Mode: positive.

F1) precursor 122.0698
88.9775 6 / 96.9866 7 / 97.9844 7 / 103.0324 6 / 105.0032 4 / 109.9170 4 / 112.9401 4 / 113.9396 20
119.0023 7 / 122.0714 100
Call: Likely inorganic or metal-containing ion. This scan alone may not settle the call. (p = 0.77). Elutes at 244 s.

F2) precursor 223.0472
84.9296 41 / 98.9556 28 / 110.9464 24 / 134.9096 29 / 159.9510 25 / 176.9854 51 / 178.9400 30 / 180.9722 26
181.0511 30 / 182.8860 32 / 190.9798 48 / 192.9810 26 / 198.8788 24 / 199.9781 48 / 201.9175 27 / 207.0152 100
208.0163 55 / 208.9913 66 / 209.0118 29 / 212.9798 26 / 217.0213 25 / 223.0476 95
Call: Likely inorganic or metal-containing ion. (p = 0.65). Elutes at 253 s.

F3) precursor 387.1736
92.0141 9 / 105.0411 100 / 121.0364 25 / 127.0109 9 / 130.9772 10 = C4FO4+ / 147.0418 15 / 153.1262 12 / 165.0435 11
204.8454 9 / 213.1069 7 = C15H14F+ loss of C6H10N2O4 / 222.9144 7 / 227.0422 8 / 254.9320 8 / 281.1115 10 / 285.8978 7 / 294.8822 11
316.9214 8 / 320.8498 8 / 333.9406 9 / 347.7621 8 / 368.9261 8 / 374.9364 11
Call: Ion formula probably C21H24FN2O4+. (p = 0.57). Elutes at 274 s.
Ranked candidates for C21H23FN2O4 [M+H]+: O=C(Nc1cccnc1)C1=CC(c2ccc(F)cc2)CC(OCCCCO)O1 (19%); other (81%)

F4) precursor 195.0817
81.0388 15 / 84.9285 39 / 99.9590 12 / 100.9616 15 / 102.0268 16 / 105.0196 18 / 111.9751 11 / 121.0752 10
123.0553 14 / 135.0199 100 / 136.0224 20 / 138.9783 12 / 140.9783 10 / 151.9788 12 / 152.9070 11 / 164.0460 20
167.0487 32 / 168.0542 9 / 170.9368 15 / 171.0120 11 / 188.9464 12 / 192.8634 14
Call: Mass differences fit C2H4 to 167.0487. Elutes at 299 s.

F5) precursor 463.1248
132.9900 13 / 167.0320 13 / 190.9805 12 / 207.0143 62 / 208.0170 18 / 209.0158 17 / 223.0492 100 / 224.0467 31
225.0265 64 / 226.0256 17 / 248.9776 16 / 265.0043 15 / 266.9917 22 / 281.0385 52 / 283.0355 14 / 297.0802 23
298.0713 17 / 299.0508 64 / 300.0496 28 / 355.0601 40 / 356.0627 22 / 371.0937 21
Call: Ion formula probably C22H23O11+. Another ion of the same compound would help confirm this. Much of the strong signal is not assigned to this ion. Elutes at 409 s.

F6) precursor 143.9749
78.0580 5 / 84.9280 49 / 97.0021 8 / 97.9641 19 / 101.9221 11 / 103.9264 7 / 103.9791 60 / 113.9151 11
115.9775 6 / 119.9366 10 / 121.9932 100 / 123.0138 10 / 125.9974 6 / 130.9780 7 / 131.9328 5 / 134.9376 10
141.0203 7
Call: Likely inorganic or metal-containing ion. (p = 0.80). Elutes at 190 s.

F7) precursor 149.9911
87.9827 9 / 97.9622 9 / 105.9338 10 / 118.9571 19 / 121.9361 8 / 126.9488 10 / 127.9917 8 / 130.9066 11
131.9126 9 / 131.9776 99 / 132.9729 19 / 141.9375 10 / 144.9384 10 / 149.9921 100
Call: Likely inorganic or metal-containing ion. (p = 0.65). Elutes at 177 s.

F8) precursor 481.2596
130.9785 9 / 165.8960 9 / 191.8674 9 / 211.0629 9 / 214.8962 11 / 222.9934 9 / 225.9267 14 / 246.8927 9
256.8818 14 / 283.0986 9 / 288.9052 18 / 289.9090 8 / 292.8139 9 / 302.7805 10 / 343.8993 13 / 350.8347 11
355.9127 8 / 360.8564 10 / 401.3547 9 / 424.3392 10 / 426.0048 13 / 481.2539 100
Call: Ion formula probably C27H38NaO6+. Another ion of the same compound would help confirm this. Much of the strong signal is not assigned to this ion. Elutes at 153 s.

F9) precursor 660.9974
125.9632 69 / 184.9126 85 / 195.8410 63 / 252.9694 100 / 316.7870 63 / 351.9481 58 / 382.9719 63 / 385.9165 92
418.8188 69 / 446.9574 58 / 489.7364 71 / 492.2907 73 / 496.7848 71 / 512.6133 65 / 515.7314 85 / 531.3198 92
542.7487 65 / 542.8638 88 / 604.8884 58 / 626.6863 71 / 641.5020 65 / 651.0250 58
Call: Likely inorganic or metal-containing ion. (p = 0.65). Elutes at 121 s.

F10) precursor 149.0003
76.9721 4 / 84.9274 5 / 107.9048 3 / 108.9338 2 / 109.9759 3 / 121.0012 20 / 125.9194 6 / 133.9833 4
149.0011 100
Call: Likely inorganic or metal-containing ion. (p = 0.65). Elutes at 365 s.

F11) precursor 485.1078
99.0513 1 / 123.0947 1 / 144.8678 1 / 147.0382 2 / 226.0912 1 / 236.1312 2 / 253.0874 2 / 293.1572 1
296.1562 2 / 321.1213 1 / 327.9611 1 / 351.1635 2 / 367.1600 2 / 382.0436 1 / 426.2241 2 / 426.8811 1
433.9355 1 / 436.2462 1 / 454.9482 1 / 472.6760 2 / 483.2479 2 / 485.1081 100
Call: Ion formula probably C22H22NaO11+. This scan alone may not settle the call. Elutes at 408 s.

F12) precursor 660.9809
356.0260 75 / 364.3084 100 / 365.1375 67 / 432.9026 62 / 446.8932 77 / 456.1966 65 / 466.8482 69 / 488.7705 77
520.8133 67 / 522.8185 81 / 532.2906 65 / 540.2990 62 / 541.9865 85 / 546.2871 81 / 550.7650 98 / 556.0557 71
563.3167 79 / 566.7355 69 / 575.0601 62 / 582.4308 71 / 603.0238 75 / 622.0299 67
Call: Likely inorganic or metal-containing ion. (p = 0.65). Elutes at 106 s.

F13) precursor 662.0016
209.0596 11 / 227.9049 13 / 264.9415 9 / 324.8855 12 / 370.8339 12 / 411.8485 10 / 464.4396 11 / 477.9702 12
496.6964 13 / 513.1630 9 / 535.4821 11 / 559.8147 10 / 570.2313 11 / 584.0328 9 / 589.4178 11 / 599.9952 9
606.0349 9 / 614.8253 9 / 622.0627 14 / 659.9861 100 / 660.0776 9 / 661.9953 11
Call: Likely inorganic or metal-containing ion. (p = 0.65). Elutes at 119 s.

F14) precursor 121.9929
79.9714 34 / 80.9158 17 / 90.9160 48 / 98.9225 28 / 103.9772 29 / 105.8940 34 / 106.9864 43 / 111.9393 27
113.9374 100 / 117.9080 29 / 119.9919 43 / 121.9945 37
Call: Likely inorganic or metal-containing ion. (p = 0.65). Elutes at 200 s.

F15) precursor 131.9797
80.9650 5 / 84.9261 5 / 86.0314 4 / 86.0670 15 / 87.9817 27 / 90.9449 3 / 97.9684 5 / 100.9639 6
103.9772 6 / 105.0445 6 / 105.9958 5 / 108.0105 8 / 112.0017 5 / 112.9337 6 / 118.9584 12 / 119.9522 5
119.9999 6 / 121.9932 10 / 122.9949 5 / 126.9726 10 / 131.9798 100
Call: Likely inorganic or metal-containing ion. This scan alone may not settle the call. (p = 0.72). Elutes at 183 s.

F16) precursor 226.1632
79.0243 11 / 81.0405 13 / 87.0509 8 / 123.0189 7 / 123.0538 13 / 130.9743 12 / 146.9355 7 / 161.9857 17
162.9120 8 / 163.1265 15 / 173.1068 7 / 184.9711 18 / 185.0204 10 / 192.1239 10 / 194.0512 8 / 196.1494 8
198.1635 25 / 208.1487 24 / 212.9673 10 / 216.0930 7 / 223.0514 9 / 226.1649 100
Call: Not annotated. Elutes at 237 s.

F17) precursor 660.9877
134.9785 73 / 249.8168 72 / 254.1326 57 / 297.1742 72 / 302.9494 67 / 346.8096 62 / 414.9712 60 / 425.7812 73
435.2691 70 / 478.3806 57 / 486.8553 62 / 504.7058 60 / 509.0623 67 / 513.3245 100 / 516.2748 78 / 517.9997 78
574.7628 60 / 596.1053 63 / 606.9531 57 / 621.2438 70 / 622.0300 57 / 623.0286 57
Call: Likely inorganic or metal-containing ion. (p = 0.65). Elutes at 136 s.

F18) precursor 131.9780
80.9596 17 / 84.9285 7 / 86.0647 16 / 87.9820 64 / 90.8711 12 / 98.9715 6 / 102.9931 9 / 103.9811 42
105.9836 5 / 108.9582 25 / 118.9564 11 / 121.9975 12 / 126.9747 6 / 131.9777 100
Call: Likely inorganic or metal-containing ion. (p = 0.80). Elutes at 163 s.

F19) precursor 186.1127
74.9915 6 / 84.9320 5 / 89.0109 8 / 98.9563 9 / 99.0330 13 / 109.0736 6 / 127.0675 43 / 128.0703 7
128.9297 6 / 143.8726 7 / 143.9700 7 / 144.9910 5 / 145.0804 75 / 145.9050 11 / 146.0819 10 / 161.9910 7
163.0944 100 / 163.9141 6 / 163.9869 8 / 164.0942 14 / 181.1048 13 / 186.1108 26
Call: Ion formula probably C9H16NO3+. This scan alone may not settle the call. Much of the strong signal is not assigned to this ion. Elutes at 228 s.

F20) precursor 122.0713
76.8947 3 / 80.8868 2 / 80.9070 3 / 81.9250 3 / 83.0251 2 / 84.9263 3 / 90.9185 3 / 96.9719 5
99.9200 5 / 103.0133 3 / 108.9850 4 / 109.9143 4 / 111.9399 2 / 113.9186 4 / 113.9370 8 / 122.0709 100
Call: Likely inorganic or metal-containing ion. This scan alone may not settle the call. (p = 0.75). Elutes at 269 s.

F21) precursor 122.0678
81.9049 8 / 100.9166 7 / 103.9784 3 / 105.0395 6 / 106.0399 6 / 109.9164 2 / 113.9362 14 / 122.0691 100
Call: Mass differences fit NH3 to 105.0395. Elutes at 313 s.

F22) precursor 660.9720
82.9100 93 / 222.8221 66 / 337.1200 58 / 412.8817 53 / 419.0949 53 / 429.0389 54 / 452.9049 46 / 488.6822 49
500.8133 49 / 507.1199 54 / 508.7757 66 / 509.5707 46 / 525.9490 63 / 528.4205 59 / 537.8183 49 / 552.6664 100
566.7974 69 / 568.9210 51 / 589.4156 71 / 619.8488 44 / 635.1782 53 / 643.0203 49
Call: Likely inorganic or metal-containing ion. (p = 0.65). Elutes at 109 s.

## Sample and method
Acquired on: maXis
Run type: blank
Study: 20200205 FecalKit LCMS Evaluation
MassIVE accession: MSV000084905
